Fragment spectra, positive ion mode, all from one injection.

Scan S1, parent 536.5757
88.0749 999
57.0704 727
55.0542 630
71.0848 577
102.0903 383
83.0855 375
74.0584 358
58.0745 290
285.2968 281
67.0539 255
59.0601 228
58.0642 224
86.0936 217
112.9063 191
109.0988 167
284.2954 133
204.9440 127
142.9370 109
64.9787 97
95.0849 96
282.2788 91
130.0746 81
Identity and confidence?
Tentative composition C36H74NO+. Retention 14.4 min.
Fragment ions: 55.0542: C4H7+; 57.0704: C4H9+; 58.0642: C3H8N+; 67.0539: C5H7+; 71.0848: C5H11+; 83.0855: C6H11+; 88.0749: C4H10NO+; 95.0849: C7H11+; 102.0903: C5H12NO+; 282.2788: C18H36NO+

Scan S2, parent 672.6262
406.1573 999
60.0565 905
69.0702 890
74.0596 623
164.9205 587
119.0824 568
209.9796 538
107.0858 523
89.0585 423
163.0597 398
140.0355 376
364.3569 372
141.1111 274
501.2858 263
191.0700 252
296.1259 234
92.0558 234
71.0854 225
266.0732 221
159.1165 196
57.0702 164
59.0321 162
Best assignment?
Tentative composition C42H83NNaO3+. Another ion of the same compound would help confirm this. Retention 14.1 min.
Fragment ions: 57.0702: C4H9+; 69.0702: C5H9+; 71.0854: C5H11+; 74.0596: C3H8NO+; 107.0858: C8H11+; 159.1165: C12H15+; 364.3569: C24H46NO+

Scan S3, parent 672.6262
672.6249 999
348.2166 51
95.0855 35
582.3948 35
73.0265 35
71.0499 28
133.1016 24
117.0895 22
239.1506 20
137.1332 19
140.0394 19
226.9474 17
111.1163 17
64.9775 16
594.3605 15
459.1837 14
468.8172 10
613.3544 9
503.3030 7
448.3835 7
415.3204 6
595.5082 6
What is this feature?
Tentative composition C42H83NNaO3+. Another ion of the same compound would help confirm this. Retention 14.3 min.

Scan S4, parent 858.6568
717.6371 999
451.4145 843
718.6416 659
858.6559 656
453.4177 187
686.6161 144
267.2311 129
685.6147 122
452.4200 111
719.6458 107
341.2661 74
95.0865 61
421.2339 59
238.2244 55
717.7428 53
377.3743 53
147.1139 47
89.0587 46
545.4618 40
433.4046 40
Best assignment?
A weak lead: PS O-42:2, C48H92NO9P, [M+H]+. Retention 14.4 min.
Fragment ions: 267.2311: C17H31O2+; 341.2661: C20H37O4+; 377.3743: C26H49O+; 433.4046: C29H53O2+; 451.4145: C29H55O3+; 686.6161: C41H85NO4P+; 717.6371: C46H85O5+; 718.6416: C42H89NO5P+; 858.6559: C48H93NO9P+ precursor

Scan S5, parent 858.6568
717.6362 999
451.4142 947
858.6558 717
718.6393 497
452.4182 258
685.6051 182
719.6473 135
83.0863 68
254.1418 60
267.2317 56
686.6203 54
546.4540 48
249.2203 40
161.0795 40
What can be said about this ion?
Tentative composition C48H93NO9P+. Retention 14.4 min.
Fragment ions: 161.0795: C7H13O4+; 249.2203: C17H29O+; 267.2317: C17H31O2+; 451.4142: C29H55O3+; 686.6203: C41H85NO4P+; 717.6362: C46H85O5+; 719.6473: C46H88O3P+; 858.6558: C48H93NO9P+ precursor

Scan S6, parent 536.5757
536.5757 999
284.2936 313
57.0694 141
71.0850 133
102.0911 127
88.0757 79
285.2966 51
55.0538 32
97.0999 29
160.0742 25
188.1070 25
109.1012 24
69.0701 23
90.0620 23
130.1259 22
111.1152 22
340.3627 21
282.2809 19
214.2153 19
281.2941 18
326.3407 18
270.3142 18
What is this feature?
Ion C36H74NO+, likely [M+H]+ of C36H73NO; structure open. Retention 14.4 min.
Fragment ions: 55.0538: C4H7+; 57.0694: C4H9+; 69.0701: C5H9+; 71.0850: C5H11+; 88.0757: C4H10NO+; 97.0999: C7H13+; 102.0911: C5H12NO+; 109.1012: C8H13+; 214.2153: C13H28NO+; 270.3142: C18H40N+; 284.2936: C18H38NO+; 326.3407: C21H44NO+; 536.5757: C36H74NO+ precursor
Candidates for C36H73NO [M+H]+, with the chance of each: 45% N-octadecyloctadecanamide, CCCCCCCCCCCCCCCCCCNC(=O)CCCCCCCCCCCCCCCCC; 4% CCCCCCCCCCCCCCCCCCNC(=O)CCCCCCCCCCCCCCC(C)C (in silico); 51% not listed

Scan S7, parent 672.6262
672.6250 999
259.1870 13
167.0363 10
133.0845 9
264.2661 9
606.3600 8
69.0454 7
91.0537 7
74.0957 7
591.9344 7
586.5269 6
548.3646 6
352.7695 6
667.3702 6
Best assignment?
Tentative composition C42H83NNaO3+. Another ion of the same compound would help confirm this. Retention 14.1 min.

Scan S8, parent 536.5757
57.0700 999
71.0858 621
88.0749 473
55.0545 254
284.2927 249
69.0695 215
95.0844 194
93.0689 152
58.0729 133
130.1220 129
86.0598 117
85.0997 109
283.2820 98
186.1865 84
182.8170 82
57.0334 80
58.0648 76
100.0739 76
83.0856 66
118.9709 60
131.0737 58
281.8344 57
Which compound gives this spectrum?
Tentative composition C36H74NO+. Retention 14.4 min.
Fragment ions: 55.0545: C4H7+; 57.0334: C3H5O+; 57.0700: C4H9+; 58.0648: C3H8N+; 69.0695: C5H9+; 71.0858: C5H11+; 83.0856: C6H11+; 86.0598: C4H8NO+; 88.0749: C4H10NO+; 93.0689: C7H9+; 95.0844: C7H11+; 130.1220: C7H16NO+; 284.2927: C18H38NO+
Candidates for C36H73NO [M+H]+, with the chance of each: 29% N-octadecyloctadecanamide, CCCCCCCCCCCCCCCCCCNC(=O)CCCCCCCCCCCCCCCCC; 71% not listed

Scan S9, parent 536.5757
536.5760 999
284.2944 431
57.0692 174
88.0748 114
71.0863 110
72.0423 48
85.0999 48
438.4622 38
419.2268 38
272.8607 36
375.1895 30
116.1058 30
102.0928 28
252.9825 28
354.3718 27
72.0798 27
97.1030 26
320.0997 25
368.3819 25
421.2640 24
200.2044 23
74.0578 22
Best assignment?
Tentative composition C36H74NO+. A better scan would help confirm this. Retention 14.4 min.
Fragment ions: 57.0692: C4H9+; 71.0863: C5H11+; 72.0798: C4H10N+; 85.0999: C6H13+; 88.0748: C4H10NO+; 116.1058: C6H14NO+; 284.2944: C18H38NO+; 354.3718: C23H48NO+; 536.5760: C36H74NO+ precursor
Candidates for C36H73NO [M+H]+, with the chance of each: 14% N-octadecyloctadecanamide, CCCCCCCCCCCCCCCCCCNC(=O)CCCCCCCCCCCCCCCCC; 6% N-octadecyloctadecan-1-imine oxide, CCCCCCCCCCCCCCCCCC=[N+]([O-])CCCCCCCCCCCCCCCCCC; 80% not listed

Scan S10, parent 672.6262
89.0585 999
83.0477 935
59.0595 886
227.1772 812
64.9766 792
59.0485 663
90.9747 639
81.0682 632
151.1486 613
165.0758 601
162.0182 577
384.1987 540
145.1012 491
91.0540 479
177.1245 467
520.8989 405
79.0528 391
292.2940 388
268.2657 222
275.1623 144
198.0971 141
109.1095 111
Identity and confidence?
Tentative composition C42H83NNaO3+. Another ion of the same compound would help confirm this. Retention 14.1 min.

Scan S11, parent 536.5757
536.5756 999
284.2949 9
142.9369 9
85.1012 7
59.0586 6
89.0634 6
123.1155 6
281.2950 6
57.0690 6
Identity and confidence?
Tentative composition C36H74NO+. Retention 14.2 min.
Fragment ions: 57.0690: C4H9+; 85.1012: C6H13+; 123.1155: C9H15+; 284.2949: C18H38NO+; 536.5756: C36H74NO+ precursor
Candidates for C36H73NO [M+H]+, with the chance of each: 9% N-octadecyloctadecan-1-imine oxide, CCCCCCCCCCCCCCCCCC=[N+]([O-])CCCCCCCCCCCCCCCCCC; 6% N-octadecan-3-yloctadecanamide, CCCCCCCCCCCCCCCCCC(=O)NC(CC)CCCCCCCCCCCCCCC; 5% N-octadecyloctadecanamide, CCCCCCCCCCCCCCCCCCNC(=O)CCCCCCCCCCCCCCCCC; 4% 16-methyl-N-(16-methylheptadecyl)heptadecanamide, CC(C)CCCCCCCCCCCCCCCNC(=O)CCCCCCCCCCCCCCC(C)C; 76% not listed

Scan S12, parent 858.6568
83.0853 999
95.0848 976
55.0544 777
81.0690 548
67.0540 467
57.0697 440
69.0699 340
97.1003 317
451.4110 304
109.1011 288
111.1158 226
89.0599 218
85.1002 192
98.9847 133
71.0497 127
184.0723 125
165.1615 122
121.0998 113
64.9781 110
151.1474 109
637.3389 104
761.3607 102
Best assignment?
A weak lead: PS O-42:2, C48H92NO9P, [M+H]+. A better scan would help confirm this. Retention 14.4 min.
Fragment ions: 55.0544: C4H7+; 57.0697: C4H9+; 67.0540: C5H7+; 69.0699: C5H9+; 71.0497: C4H7O+; 81.0690: C6H9+; 83.0853: C6H11+; 85.1002: C6H13+; 95.0848: C7H11+; 97.1003: C7H13+; 98.9847: H4O4P+; 109.1011: C8H13+; 111.1158: C8H15+; 121.0998: C9H13+; 151.1474: C11H19+; 184.0723: C5H15NO4P+; 451.4110: C29H55O3+

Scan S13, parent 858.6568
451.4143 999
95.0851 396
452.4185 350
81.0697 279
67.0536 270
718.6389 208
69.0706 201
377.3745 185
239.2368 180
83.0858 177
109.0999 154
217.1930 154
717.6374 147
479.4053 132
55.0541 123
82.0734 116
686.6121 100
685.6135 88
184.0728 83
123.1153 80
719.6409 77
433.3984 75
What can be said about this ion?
Tentative composition C48H93NO9P+. A better scan would help confirm this. Retention 14.4 min.
Fragment ions: 55.0541: C4H7+; 67.0536: C5H7+; 81.0697: C6H9+; 83.0858: C6H11+; 95.0851: C7H11+; 109.0999: C8H13+; 184.0728: C5H15NO4P+; 217.1930: C16H25+; 239.2368: C16H31O+; 377.3745: C26H49O+; 451.4143: C29H55O3+; 479.4053: C30H55O4+; 685.6135: C45H81O4+; 717.6374: C46H85O5+; 718.6389: C46H87O3P+•

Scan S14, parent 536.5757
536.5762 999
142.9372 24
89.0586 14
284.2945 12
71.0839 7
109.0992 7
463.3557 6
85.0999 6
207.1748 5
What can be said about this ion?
Tentative composition C36H74NO+. Retention 14.3 min.

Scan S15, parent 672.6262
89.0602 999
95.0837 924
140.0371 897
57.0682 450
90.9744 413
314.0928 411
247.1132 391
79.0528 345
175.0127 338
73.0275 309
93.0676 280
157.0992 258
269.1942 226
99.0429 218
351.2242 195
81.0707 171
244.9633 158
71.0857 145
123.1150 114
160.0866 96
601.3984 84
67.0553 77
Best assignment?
Fragments with one fitting formula: 89.0602 C4H9O2+, 73.0275 C3H5O2+, 71.0857 C5H11+. Retention 14.3 min.

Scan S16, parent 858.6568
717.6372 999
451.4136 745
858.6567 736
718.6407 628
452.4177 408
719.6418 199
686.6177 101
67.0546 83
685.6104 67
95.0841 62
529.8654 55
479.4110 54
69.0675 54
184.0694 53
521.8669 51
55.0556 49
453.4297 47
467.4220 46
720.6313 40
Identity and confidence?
Tentative composition C48H93NO9P+. Retention 14.5 min.
Fragment ions: 67.0546: C5H7+; 451.4136: C29H55O3+; 453.4297: C29H57O3+; 467.4220: C33H55O+; 685.6104: C45H81O4+; 686.6177: C41H85NO4P+; 717.6372: C46H85O5+; 718.6407: C42H89NO5P+; 858.6567: C48H93NO9P+ precursor

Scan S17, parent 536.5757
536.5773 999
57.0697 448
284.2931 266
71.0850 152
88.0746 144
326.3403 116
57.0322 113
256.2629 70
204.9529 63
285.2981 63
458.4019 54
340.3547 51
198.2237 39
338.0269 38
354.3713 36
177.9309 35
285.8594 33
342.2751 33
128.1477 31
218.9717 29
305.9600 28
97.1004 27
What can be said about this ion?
Ion C36H74NO+, likely [M+H]+ of C36H73NO; structure open. Retention 14.5 min.
Fragment ions: 57.0697: C4H9+; 71.0850: C5H11+; 88.0746: C4H10NO+; 97.1004: C7H13+; 256.2629: C16H34NO+; 284.2931: C18H38NO+; 326.3403: C21H44NO+; 340.3547: C22H46NO+; 354.3713: C23H48NO+; 536.5773: C36H74NO+ precursor
Candidates for C36H73NO [M+H]+, with the chance of each: 29% N-octadecyloctadecanamide, CCCCCCCCCCCCCCCCCCNC(=O)CCCCCCCCCCCCCCCCC; 4% N-octadecyloctadecan-1-imine oxide, CCCCCCCCCCCCCCCCCC=[N+]([O-])CCCCCCCCCCCCCCCCCC; 67% not listed

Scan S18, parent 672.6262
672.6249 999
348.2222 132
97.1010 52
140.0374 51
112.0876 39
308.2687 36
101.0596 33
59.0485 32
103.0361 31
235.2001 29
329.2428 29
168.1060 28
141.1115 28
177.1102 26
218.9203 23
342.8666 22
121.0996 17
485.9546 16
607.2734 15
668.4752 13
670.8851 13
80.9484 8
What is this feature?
Tentative composition C42H83NNaO3+. Another ion of the same compound would help confirm this. Retention 14.3 min.

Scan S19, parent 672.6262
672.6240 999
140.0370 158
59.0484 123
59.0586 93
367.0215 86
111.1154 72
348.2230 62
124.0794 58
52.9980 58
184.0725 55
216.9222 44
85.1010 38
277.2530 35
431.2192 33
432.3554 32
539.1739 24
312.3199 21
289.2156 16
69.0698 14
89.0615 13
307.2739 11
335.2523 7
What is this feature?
Fragments with one fitting formula: 85.1010 C6H13+, 69.0698 C5H9+, 59.0484 C3H7O+. Retention 14.3 min.

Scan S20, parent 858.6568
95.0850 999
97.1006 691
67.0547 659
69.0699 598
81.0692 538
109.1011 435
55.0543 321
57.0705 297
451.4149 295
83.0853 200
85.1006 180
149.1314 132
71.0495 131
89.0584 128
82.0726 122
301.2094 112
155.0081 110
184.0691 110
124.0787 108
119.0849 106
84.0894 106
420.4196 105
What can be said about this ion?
A weak lead: PS O-42:2, C48H92NO9P, [M+H]+. A better scan would help confirm this. Retention 14.4 min.
Fragment ions: 55.0543: C4H7+; 57.0705: C4H9+; 67.0547: C5H7+; 69.0699: C5H9+; 71.0495: C4H7O+; 81.0692: C6H9+; 83.0853: C6H11+; 85.1006: C6H13+; 95.0850: C7H11+; 97.1006: C7H13+; 109.1011: C8H13+; 119.0849: C9H11+; 149.1314: C11H17+; 420.4196: C28H54NO+

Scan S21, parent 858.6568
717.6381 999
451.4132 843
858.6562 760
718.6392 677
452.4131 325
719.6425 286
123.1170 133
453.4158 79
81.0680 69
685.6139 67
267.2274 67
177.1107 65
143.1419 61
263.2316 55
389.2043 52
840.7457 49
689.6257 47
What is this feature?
Tentative composition C48H93NO9P+. Retention 14.3 min.
Fragment ions: 123.1170: C9H15+; 143.1419: C9H19O+; 451.4132: C29H55O3+; 685.6139: C45H81O4+; 717.6381: C46H85O5+; 718.6392: C46H87O3P+•; 858.6562: C48H93NO9P+ precursor

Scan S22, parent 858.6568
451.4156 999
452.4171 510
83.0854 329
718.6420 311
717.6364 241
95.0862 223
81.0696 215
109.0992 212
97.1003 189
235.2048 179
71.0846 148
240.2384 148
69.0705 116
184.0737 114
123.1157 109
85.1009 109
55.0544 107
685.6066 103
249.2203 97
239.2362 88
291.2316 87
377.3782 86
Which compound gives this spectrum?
Tentative composition C48H93NO9P+. Retention 14.4 min.
Fragment ions: 55.0544: C4H7+; 69.0705: C5H9+; 71.0846: C5H11+; 81.0696: C6H9+; 83.0854: C6H11+; 85.1009: C6H13+; 97.1003: C7H13+; 123.1157: C9H15+; 235.2048: C16H27O+; 239.2362: C16H31O+; 249.2203: C17H29O+; 291.2316: C19H31O2+; 377.3782: C26H49O+; 451.4156: C32H53N+•; 685.6066: C45H81O4+; 717.6364: C46H85O5+; 718.6420: C42H89NO5P+

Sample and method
Source: Tunicata
MS platform: 6545 Q-TOF LC/MS
Preparation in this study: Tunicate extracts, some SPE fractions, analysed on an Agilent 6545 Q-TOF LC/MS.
Material: tunicate
Method: Agilent 6545 Q-TOF LC/MS
Study: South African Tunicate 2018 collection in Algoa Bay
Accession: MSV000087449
